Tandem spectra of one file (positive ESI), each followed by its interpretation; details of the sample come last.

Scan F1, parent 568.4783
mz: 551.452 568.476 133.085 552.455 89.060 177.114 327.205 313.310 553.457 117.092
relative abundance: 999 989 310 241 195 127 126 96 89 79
label: [C30H63O8+] [C30H66NO8+ precursor] - - - - - - - [C6H13O2+]
Annotation: Tentative composition C30H66NO8+. This ion alone may not settle the call. Confidence 0.87. It comes off at 7.7 min.

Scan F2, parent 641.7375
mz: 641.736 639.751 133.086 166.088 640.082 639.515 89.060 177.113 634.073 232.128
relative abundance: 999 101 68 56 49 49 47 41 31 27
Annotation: Fragments with one fitting formula: 133.086 C6H13O3+, 89.060 C4H9O2+. Possible markers: 133.086 (polyethylene glycol unit), 89.060 (polyethylene glycol unit). It comes off at 7.7 min.

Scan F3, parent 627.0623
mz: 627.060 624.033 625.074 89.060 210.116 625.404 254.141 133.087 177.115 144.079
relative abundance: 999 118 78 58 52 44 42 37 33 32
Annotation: Fragments with one fitting formula: 89.060 C4H9O2+. Possible markers: 89.060 (polyethylene glycol unit). It comes off at 7.8 min.

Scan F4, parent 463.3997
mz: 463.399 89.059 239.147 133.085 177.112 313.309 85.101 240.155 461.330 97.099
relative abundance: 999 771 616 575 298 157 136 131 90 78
label: [C26H55O6+ precursor] - - - - [C20H41O2+] [C6H13+] - - -
Annotation: Likely formula C26H54O6 ([M+H]+, ion C26H55O6+). This scan alone may not settle the call. Confidence 0.76. It comes off at 7.8 min.
Structure candidates for C26H54O6 [M+H]+, most likely first: 2-[2-[2-[2-(2-hexadecoxyethoxy)ethoxy]ethoxy]ethoxy]ethanol, CCCCCCCCCCCCCCCCOCCOCCOCCOCCOCCO: 28% | CCCCCCCCCCOCCOCCOCCOCCOCCOCCCCCC: 3% | not listed: 69%

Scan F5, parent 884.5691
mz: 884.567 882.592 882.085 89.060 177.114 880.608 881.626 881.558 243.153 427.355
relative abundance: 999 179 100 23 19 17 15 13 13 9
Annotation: Fragments with one fitting formula: 89.060 C4H9O2+. It comes off at 7.8 min.

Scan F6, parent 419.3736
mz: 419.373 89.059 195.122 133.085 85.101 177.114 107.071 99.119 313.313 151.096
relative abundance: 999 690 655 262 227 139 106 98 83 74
label: [C24H51O5+ precursor] - [C8H19O5+] - [C6H13+] - [C4H11O3+] - - [C6H15O4+]
Annotation: Tentatively 2-[2-[2-(2-hexadecoxyethoxy)ethoxy]ethoxy]ethanol, CCCCCCCCCCCCCCCCOCCOCCOCCOCCO or a related isomer (C24H50O5, [M+H]+). This scan alone may not settle the call. Confidence 0.62. It comes off at 7.8 min.
Structure candidates for C24H50O5 [M+H]+, most likely first: 2-[2-[2-(2-hexadecoxyethoxy)ethoxy]ethoxy]ethanol, CCCCCCCCCCCCCCCCOCCOCCOCCOCCO: 62% | not listed: 38%

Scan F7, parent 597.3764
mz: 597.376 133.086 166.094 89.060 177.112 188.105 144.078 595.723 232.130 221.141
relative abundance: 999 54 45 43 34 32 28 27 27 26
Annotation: Fragments with one fitting formula: 133.086 C6H13O3+, 89.060 C4H9O2+. Possible markers: 133.086 (polyethylene glycol unit), 89.060 (polyethylene glycol unit). It comes off at 7.8 min.

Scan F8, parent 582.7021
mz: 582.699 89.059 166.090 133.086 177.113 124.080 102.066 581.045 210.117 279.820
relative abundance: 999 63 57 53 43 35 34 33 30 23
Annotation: Fragments with one fitting formula: 133.086 C6H13O3+, 102.066 C3H8N3O+. Possible markers: 133.086 (polyethylene glycol unit). It comes off at 7.8 min.

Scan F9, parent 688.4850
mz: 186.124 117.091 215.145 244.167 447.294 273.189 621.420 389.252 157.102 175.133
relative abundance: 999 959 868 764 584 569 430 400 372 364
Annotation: Fragments with one fitting formula: 117.091 C6H13O2+. It comes off at 7.8 min.

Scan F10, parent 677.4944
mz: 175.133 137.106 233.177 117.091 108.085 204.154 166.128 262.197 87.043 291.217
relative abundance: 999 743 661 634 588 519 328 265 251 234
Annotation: Fragments with one fitting formula: 117.091 C6H13O2+. It comes off at 7.8 min.

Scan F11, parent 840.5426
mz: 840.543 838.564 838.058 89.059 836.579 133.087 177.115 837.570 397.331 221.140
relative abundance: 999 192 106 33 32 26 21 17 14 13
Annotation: Fragments with one fitting formula: 89.059 C4H9O2+. Possible markers: 89.059 (polyethylene glycol unit). It comes off at 7.8 min.

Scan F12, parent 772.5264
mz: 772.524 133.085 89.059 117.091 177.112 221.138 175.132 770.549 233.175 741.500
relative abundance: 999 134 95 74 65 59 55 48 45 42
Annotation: Fragments with one fitting formula: 117.091 C6H13O2+, 89.059 C4H9O2+. Possible markers: 89.059 (polyethylene glycol unit). It comes off at 7.9 min.

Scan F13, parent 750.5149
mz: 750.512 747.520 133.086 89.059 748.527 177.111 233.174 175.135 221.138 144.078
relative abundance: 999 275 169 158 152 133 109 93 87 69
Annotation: Fragments with one fitting formula: 133.086 C6H13O3+, 89.059 C4H9O2+. Possible markers: 133.086 (polyethylene glycol unit), 89.059 (polyethylene glycol unit). It comes off at 7.9 min.

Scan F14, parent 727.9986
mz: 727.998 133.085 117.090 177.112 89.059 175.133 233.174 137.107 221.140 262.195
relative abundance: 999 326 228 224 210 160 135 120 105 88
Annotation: Fragments with one fitting formula: 137.107 C8H13N2+, 89.059 C4H9O2+. Possible markers: 89.059 (polyethylene glycol unit). It comes off at 7.9 min.

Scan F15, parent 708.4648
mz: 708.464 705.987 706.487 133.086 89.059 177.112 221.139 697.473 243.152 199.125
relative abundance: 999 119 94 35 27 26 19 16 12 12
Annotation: Fragments with one fitting formula: 133.086 C6H13O3+, 89.059 C4H9O2+. Possible markers: 133.086 (polyethylene glycol unit), 89.059 (polyethylene glycol unit). It comes off at 7.9 min.

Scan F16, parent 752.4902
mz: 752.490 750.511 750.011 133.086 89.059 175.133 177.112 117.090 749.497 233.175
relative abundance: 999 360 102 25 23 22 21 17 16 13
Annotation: Fragments with one fitting formula: 133.086 C6H13O3+, 89.059 C4H9O2+. It comes off at 7.9 min.

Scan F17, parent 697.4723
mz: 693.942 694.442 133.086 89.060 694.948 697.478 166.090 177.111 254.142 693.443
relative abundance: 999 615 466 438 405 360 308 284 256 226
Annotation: Fragments with one fitting formula: 133.086 C6H13O3+, 89.060 C4H9O2+. Possible markers: 133.086 (polyethylene glycol unit), 89.060 (polyethylene glycol unit). It comes off at 7.9 min.

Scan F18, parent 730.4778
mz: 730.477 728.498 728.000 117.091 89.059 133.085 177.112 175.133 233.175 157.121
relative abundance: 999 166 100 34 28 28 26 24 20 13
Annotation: Fragments with one fitting formula: 89.059 C4H9O2+. Possible markers: 89.059 (polyethylene glycol unit). It comes off at 7.9 min.

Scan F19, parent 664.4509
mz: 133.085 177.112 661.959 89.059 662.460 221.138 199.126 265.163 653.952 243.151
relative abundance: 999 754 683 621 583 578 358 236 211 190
label: [C6H13O3+] [C8H17O4+] - [C4H9O2+] - [C10H21O5+] - [C12H25O6+] - -
Annotation: Tentative composition C30H66NO14+. This spectrum alone may not be enough to confirm it. Confidence 0.67. It comes off at 7.9 min.
Structure candidates for C30H62O14 [M+NH4]+, most likely first: CCCCOCCOCCOCCOCCOCCOCCOCCOCCOCCOCCOCCOCCOCCO (in silico): 12% | CC(C)COCCOCCOCCOCCOCCOCCOCCOCCOCCOCCOCCOCCOCCO: 3% | not listed: 85%

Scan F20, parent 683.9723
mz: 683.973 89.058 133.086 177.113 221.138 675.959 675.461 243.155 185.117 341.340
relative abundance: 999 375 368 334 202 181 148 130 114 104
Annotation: Fragments with one fitting formula: 133.086 C6H13O3+. Possible markers: 133.086 (polyethylene glycol unit). It comes off at 7.9 min.

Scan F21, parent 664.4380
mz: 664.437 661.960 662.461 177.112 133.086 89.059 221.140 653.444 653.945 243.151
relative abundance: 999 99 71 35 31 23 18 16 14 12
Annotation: Fragments with one fitting formula: 89.059 C4H9O2+. Possible markers: 89.059 (polyethylene glycol unit). It comes off at 8.0 min.

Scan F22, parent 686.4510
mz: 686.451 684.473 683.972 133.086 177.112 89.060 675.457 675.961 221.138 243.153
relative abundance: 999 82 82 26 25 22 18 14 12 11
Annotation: Fragments with one fitting formula: 133.086 C6H13O3+, 89.060 C4H9O2+. Possible markers: 133.086 (polyethylene glycol unit), 89.060 (polyethylene glycol unit). It comes off at 8.0 min.

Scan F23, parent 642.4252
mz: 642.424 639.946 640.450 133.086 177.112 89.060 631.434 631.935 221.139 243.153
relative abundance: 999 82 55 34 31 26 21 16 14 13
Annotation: Fragments with one fitting formula: 133.086 C6H13O3+, 89.060 C4H9O2+. Possible markers: 133.086 (polyethylene glycol unit), 89.060 (polyethylene glycol unit). It comes off at 8.0 min.

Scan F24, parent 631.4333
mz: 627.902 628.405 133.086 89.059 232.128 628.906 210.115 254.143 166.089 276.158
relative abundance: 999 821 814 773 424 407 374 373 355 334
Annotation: Fragments with one fitting formula: 133.086 C6H13O3+, 89.059 C4H9O2+. Possible markers: 133.086 (polyethylene glycol unit), 89.059 (polyethylene glycol unit). It comes off at 8.0 min.

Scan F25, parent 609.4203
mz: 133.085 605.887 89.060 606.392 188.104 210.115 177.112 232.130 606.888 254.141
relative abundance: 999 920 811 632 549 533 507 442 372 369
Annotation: Fragments with one fitting formula: 89.060 C4H9O2+. Possible markers: 89.060 (polyethylene glycol unit). It comes off at 8.0 min.

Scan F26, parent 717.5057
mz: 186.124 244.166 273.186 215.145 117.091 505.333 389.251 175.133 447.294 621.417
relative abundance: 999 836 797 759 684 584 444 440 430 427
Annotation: Fragments with one fitting formula: 117.091 C6H13O2+. It comes off at 8.0 min.

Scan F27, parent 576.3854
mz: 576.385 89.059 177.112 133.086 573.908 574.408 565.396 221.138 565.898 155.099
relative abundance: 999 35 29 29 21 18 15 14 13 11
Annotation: Fragments with one fitting formula: 133.086 C6H13O3+, 89.059 C4H9O2+. Possible markers: 133.086 (polyethylene glycol unit), 89.059 (polyethylene glycol unit). It comes off at 8.0 min.

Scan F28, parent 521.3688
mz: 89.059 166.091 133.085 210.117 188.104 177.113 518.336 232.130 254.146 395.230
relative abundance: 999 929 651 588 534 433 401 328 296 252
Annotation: Fragments with one fitting formula: 89.059 C4H9O2+. Possible markers: 89.059 (polyethylene glycol unit). It comes off at 8.1 min.

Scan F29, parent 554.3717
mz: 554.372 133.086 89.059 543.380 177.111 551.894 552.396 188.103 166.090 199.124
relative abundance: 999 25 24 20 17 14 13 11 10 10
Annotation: Fragments with one fitting formula: 133.086 C6H13O3+, 89.059 C4H9O2+. Possible markers: 133.086 (polyethylene glycol unit), 89.059 (polyethylene glycol unit). It comes off at 8.1 min.

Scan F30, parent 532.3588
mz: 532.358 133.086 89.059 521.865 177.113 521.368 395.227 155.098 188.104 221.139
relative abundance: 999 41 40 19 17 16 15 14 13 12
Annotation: Fragments with one fitting formula: 133.086 C6H13O3+, 89.059 C4H9O2+. Possible markers: 133.086 (polyethylene glycol unit), 89.059 (polyethylene glycol unit). It comes off at 8.1 min.
